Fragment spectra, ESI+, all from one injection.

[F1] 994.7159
mz=994.717 int=100 [C54H101NNaO13+ precursor] | mz=540.519 int=7 | mz=738.522 int=6 | mz=417.301 int=6 [C26H41O4+] | mz=770.589 int=6 [C45H81NNaO7+] | mz=520.506 int=6 | mz=992.686 int=5 | mz=797.661 int=5 | mz=812.597 int=5 | mz=769.592 int=5 [C46H82NaO7+] | mz=768.595 int=5 | mz=721.537 int=5 | mz=792.495 int=5 | mz=795.611 int=5 | mz=235.164 int=5 | mz=927.206 int=5 | mz=728.564 int=4 | mz=742.545 int=4 | mz=598.328 int=4 | mz=762.399 int=4 | mz=371.107 int=4 | mz=782.560 int=4 [C40H80NO13+] | mz=411.198 int=4 [C19H32NaO8+] | mz=583.400 int=4 | mz=610.372 int=4 | mz=955.728 int=4 | mz=823.642 int=3 [C52H87O7+]
Interpretation: Composition C54H101NNaO13+; not identified further. Class: Sphingolipids. This ion alone may not settle the call. (p = 0.96). RT 734 s.

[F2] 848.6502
mz=184.074 int=100 | mz=848.648 int=18 [C50H91NO7P+ precursor] | mz=846.631 int=11 | mz=146.982 int=10 | mz=789.577 int=9 [C47H82O7P+ (loss of C3H9N)] | mz=185.076 int=8 | mz=787.560 int=7 | mz=844.621 int=6 | mz=791.600 int=5 | mz=790.581 int=4 | mz=788.567 int=3
Interpretation: Tentatively the lipid PC O-42:6 (C50H90NO7P, [M+H]+). A better scan would help confirm this. (p = 0.69). RT 750 s.

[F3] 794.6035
mz=184.073 int=100 | mz=733.516 int=22 | mz=792.591 int=19 | mz=146.981 int=18 | mz=794.601 int=18 [C46H85NO7P+ precursor] | mz=735.525 int=16 | mz=734.515 int=14 | mz=737.546 int=9 [C43H78O7P+ (loss of C3H7N)] | mz=736.535 int=8 | mz=587.540 int=8 [C39H71O3+] | mz=185.075 int=6 | mz=609.525 int=5 [C41H69O3+] | mz=589.555 int=5 [C39H73O3+] | mz=610.526 int=4 | mz=588.540 int=4 | mz=86.096 int=4 | mz=611.536 int=3
Interpretation: Tentatively the lipid PC O-38:5 (C46H84NO7P, [M+H]+). A better scan would help confirm this. (p = 0.69). RT 765 s.

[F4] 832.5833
mz=184.073 int=100 | mz=832.580 int=52 [C46H84NNaO8P+ precursor] | mz=649.516 int=28 | mz=773.509 int=27 [C43H75NaO8P+ (loss of C3H9N)] | mz=146.982 int=16 | mz=650.520 int=15 | mz=830.680 int=9 | mz=774.515 int=7 | mz=775.516 int=6 | mz=829.669 int=5 | mz=627.540 int=5 | mz=776.588 int=4 [C44H84NNaO6P+ (loss of C2O2)] | mz=651.533 int=4 | mz=768.585 int=4 | mz=830.598 int=4 | mz=828.685 int=4 | mz=489.236 int=4 | mz=650.599 int=3
Interpretation: Best ion formula, uncertain: C46H84NNaO8P+. Class: Glycerophospholipids. (p = 0.61). RT 751 s.

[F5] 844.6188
mz=184.073 int=100 | mz=844.616 int=33 [C50H87NO7P+ precursor] | mz=146.983 int=21 [C4H4O4P+] | mz=787.559 int=19 [C47H80O7P+ (loss of C3H7N)] | mz=785.552 int=19 | mz=783.540 int=15 | mz=788.568 int=14 [C47H81O7P+•] | mz=842.607 int=12 | mz=663.581 int=7 [C42H80O3P+] | mz=786.544 int=7 [C46H77NO7P+ (loss of C4H10)] | mz=665.582 int=6 | mz=784.528 int=6 | mz=660.552 int=6 [C48H70N+] | mz=639.567 int=5 [C43H75O3+] | mz=185.073 int=5 | mz=659.552 int=4 | mz=789.587 int=4 | mz=225.103 int=4 | mz=790.550 int=4 | mz=164.992 int=4 | mz=251.123 int=4 | mz=783.643 int=4 | mz=184.109 int=4 | mz=664.564 int=3 | mz=784.408 int=3 | mz=774.537 int=3 | mz=790.617 int=3 | mz=149.134 int=3
Interpretation: Tentatively the lipid PC 42:6 (C50H88NO8P, [M+H-H2O]+). (p = 0.58). RT 738 s.

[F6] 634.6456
mz=268.298 int=100 [C18H38N+] | mz=616.633 int=22 | mz=269.301 int=21 | mz=617.639 int=10 | mz=286.305 int=9 | mz=366.369 int=9 | mz=634.648 int=9 [C42H84NO2+ precursor] | mz=618.644 int=6 | mz=351.250 int=6 | mz=184.070 int=6 | mz=266.277 int=6 | mz=123.043 int=6 | mz=279.162 int=5 | mz=282.274 int=5 | mz=284.305 int=5 | mz=177.170 int=5 | mz=284.262 int=5 | mz=632.511 int=5 | mz=336.225 int=4 | mz=349.345 int=4 [C24H45O+] | mz=151.082 int=4 | mz=311.290 int=4 | mz=533.437 int=4 | mz=195.062 int=4 | mz=614.614 int=4 | mz=137.054 int=4 | mz=369.179 int=4 | mz=618.723 int=4
Interpretation: Best ion formula, uncertain: C42H84NO2+. (p = 0.78). RT 754 s.

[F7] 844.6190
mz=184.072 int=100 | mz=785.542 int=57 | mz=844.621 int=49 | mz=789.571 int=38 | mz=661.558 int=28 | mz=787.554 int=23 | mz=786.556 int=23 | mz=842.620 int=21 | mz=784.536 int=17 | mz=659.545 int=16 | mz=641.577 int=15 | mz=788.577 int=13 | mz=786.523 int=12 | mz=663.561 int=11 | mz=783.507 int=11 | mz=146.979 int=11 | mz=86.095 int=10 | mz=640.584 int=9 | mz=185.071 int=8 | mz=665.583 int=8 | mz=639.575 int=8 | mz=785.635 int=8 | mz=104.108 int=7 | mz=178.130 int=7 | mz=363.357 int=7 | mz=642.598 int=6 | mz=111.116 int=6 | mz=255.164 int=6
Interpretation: Best ion formula, uncertain: C48H88NNaO7P+. This ion alone may not settle the call. RT 772 s.

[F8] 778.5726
mz=184.072 int=100 | mz=185.077 int=19 | mz=164.006 int=11 | mz=776.546 int=8 | mz=186.078 int=8 | mz=775.541 int=8 | mz=361.270 int=7 | mz=387.292 int=6 | mz=120.964 int=6 | mz=733.506 int=6 | mz=389.299 int=5 | mz=774.546 int=5 | mz=599.500 int=5 [C39H67O4+] | mz=732.494 int=5 | mz=637.555 int=4 [C43H73O3+] | mz=723.490 int=4 | mz=146.983 int=4 | mz=464.219 int=4 | mz=776.644 int=4 | mz=775.634 int=4 | mz=778.569 int=4 [C45H81NO7P+ precursor] | mz=731.496 int=4 | mz=363.292 int=3 | mz=774.615 int=3
Interpretation: Best ion formula, uncertain: C45H81NO7P+. Class: Glycerophospholipids. (p = 0.74). RT 755 s.

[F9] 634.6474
mz=268.298 int=100 [C18H38N+] | mz=269.303 int=29 | mz=616.634 int=24 | mz=286.309 int=13 [C18H40NO+] | mz=617.636 int=8 | mz=287.311 int=8 | mz=123.044 int=7 | mz=349.335 int=6 | mz=501.271 int=6 | mz=283.262 int=5 [C18H35O2+] | mz=226.259 int=5 | mz=102.070 int=4 | mz=284.298 int=4 | mz=193.098 int=4 | mz=261.265 int=4 | mz=401.232 int=4 | mz=366.374 int=4 | mz=631.574 int=4 | mz=389.185 int=4 | mz=340.699 int=4 | mz=373.340 int=4 | mz=331.329 int=3 | mz=101.076 int=3 | mz=264.157 int=3 | mz=109.113 int=3 | mz=323.138 int=3 | mz=266.284 int=3 | mz=107.084 int=3
Interpretation: Ion C42H84NO2+, likely [M+H]+ of C42H83NO2; structure open. (p = 0.79). RT 753 s.

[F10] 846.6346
mz=184.073 int=100 | mz=846.630 int=27 [C50H89NO7P+ precursor] | mz=785.536 int=20 | mz=844.616 int=20 | mz=787.550 int=18 | mz=789.574 int=15 [C47H82O7P+ (loss of C3H7N)] | mz=146.983 int=9 [C4H4O4P+] | mz=786.552 int=6 | mz=661.553 int=6 | mz=97.102 int=6 [C7H13+] | mz=791.595 int=5 [C47H84O7P+ (loss of C3H5N)] | mz=663.567 int=5 | mz=185.077 int=4 | mz=783.542 int=4 | mz=790.573 int=4 | mz=788.565 int=4 | mz=665.580 int=4 | mz=664.556 int=3
Interpretation: Best ion formula, uncertain: C50H89NO7P+. A better scan would help confirm this. (p = 0.73). RT 771 s.

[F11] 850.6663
mz=184.073 int=100 | mz=850.664 int=15 [C50H93NO7P+ precursor] | mz=848.648 int=15 | mz=789.575 int=7 | mz=791.590 int=5 [C47H84O7P+ (loss of C3H9N)] | mz=185.075 int=5 | mz=790.583 int=4 | mz=847.646 int=4
Interpretation: Ion C50H93NO7P+, likely [M+H]+ of C50H92NO7P; structure open. (p = 0.75). RT 757 s.

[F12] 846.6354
mz=184.073 int=100 | mz=846.635 int=22 [C50H89NO7P+ precursor] | mz=787.557 int=15 | mz=844.624 int=12 | mz=146.981 int=11 | mz=789.575 int=10 [C47H82O7P+ (loss of C3H7N)] | mz=86.097 int=9 [C5H12N+] | mz=788.564 int=8 | mz=785.545 int=8 | mz=790.591 int=6 | mz=643.600 int=5 [C43H79O3+] | mz=786.538 int=5 | mz=661.563 int=5 | mz=640.580 int=4 [C39H79NO3P+] | mz=808.000 int=4 | mz=665.573 int=3
Interpretation: Tentatively the lipid PC O-42:7 (C50H88NO7P, [M+H]+). A better scan would help confirm this. (p = 0.69). RT 735 s.

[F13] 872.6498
mz=184.074 int=100 | mz=813.577 int=28 [C47H83NaO7P+ (loss of C3H9N)] | mz=146.983 int=21 | mz=872.656 int=21 [C50H92NNaO7P+ precursor] | mz=815.590 int=21 [C47H85NaO7P+ (loss of C3H7N)] | mz=814.585 int=19 [C47H84NaO7P+•] | mz=870.637 int=17 | mz=811.573 int=14 | mz=817.604 int=14 [C47H87NaO7P+ (loss of C3H5N)] | mz=816.593 int=10 | mz=810.594 int=8 | mz=693.629 int=6 | mz=815.654 int=6 | mz=255.090 int=5 | mz=812.568 int=5 | mz=104.108 int=5 [C5H14NO+] | mz=382.187 int=5 | mz=465.277 int=5 | mz=532.317 int=4 [C28H48NNaO5P+] | mz=166.110 int=4 | mz=601.448 int=4 | mz=665.581 int=4 | mz=690.553 int=4 [C40H78NNaO4P+] | mz=417.362 int=4 | mz=435.183 int=4 | mz=533.251 int=4 | mz=808.568 int=4 | mz=688.542 int=4
Interpretation: Best ion formula, uncertain: C50H92NNaO7P+. This ion alone may not settle the call. (p = 0.62). RT 743 s.

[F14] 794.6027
mz=184.073 int=100 | mz=735.525 int=19 | mz=794.602 int=18 [C46H85NO7P+ precursor] | mz=733.515 int=17 | mz=146.981 int=15 | mz=792.590 int=13 | mz=734.514 int=8 | mz=737.540 int=6 | mz=736.534 int=6 | mz=185.076 int=5 | mz=587.537 int=5 [C39H71O3+] | mz=609.521 int=4 | mz=589.552 int=4 | mz=86.097 int=3
Interpretation: Ion C46H85NO7P+, likely [M+H]+ of C46H84NO7P; structure open. A better scan would help confirm this. (p = 0.88). RT 755 s.

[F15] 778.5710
mz=184.073 int=100 | mz=164.006 int=14 | mz=185.075 int=14 | mz=361.272 int=13 [C23H37O3+] | mz=775.540 int=10 | mz=733.500 int=9 | mz=731.499 int=9 | mz=387.288 int=8 [C25H39O3+] | mz=389.307 int=8 | mz=732.504 int=8 | mz=599.512 int=7 | mz=721.503 int=6 | mz=774.529 int=6 | mz=120.966 int=6 | mz=776.551 int=6 | mz=734.521 int=5 | mz=723.494 int=5 | mz=774.635 int=5 | mz=775.644 int=5 | mz=778.574 int=5 [C45H81NO7P+ precursor] | mz=388.295 int=4 | mz=146.984 int=4 | mz=639.574 int=4 | mz=293.300 int=3 | mz=577.513 int=3
Interpretation: Ion C45H81NO7P+, likely [M+H]+ of C45H80NO7P; structure open. Class: Glycerophospholipids. (p = 0.88). RT 772 s.

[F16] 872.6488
mz=184.074 int=100 | mz=815.582 int=42 | mz=870.625 int=39 | mz=872.638 int=38 | mz=811.556 int=25 | mz=813.593 int=23 | mz=534.528 int=20 | mz=817.613 int=19 | mz=689.577 int=17 | mz=816.586 int=15 | mz=264.262 int=15 | mz=808.564 int=13 | mz=814.582 int=13 [C47H84NaO7P+•] | mz=146.983 int=11 [C4H4O4P+] | mz=185.079 int=9 | mz=655.565 int=9 [C43H75O4+] | mz=422.142 int=9 | mz=81.030 int=8 [C3H6NaO+] | mz=320.301 int=7 | mz=669.614 int=7 | mz=869.403 int=7 | mz=547.396 int=7 | mz=691.654 int=7 [C43H88NaO4+] | mz=669.576 int=6 [C42H78NaO4+] | mz=720.403 int=6 | mz=687.582 int=6 | mz=768.574 int=6 | mz=870.528 int=6
Interpretation: Best ion formula, uncertain: C50H92NNaO7P+. This ion alone may not settle the call. (p = 0.73). RT 759 s.

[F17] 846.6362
mz=184.073 int=100 | mz=789.576 int=22 [C47H82O7P+ (loss of C3H7N)] | mz=846.627 int=20 [C50H89NO7P+ precursor] | mz=785.546 int=11 | mz=788.562 int=10 | mz=786.545 int=10 | mz=787.564 int=10 [C47H80O7P+ (loss of C3H9N)] | mz=844.616 int=8 | mz=790.581 int=7 | mz=661.574 int=4 | mz=146.982 int=4 | mz=665.572 int=4 | mz=842.608 int=4
Interpretation: Tentatively the lipid PC O-42:7 (C50H88NO7P, [M+H]+). A better scan would help confirm this. (p = 0.69). RT 734 s.

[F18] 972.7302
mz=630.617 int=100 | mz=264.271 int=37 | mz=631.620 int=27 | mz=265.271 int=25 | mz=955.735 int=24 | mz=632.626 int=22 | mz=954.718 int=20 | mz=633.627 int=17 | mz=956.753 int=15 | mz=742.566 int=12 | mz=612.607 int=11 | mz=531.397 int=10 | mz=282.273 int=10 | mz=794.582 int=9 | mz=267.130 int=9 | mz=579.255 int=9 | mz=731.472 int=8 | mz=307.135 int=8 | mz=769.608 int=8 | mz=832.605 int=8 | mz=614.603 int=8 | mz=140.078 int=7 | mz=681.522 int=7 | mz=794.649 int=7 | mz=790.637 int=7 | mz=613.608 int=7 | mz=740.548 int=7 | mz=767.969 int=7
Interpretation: Likely the lipid Hex2Cer 42:2;O2 (C54H101NO13, [M+H]+). RT 746 s.

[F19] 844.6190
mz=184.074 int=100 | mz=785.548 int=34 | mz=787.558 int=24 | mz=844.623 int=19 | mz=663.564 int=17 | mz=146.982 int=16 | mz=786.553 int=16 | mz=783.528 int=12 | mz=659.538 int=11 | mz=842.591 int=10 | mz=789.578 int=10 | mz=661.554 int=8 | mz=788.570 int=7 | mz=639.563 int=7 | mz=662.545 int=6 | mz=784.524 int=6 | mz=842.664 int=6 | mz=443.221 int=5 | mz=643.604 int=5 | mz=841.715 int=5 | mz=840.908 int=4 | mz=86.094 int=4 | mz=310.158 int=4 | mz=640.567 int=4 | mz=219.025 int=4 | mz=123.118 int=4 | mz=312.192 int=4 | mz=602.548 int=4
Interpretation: Best ion formula, uncertain: C48H88NNaO7P+. RT 769 s.

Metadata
Organism: Homo sapiens
MS platform: maXis
Run details: clinical group: cystic fibrosis; material: sputum; method: Bruker maXis Impact II, C18 reversed-phase LC-MS/MS; extract: ethyl acetate and methanol
Title: Longitudinal CF Sputum Samples
Tags: Cystic Fibrosis
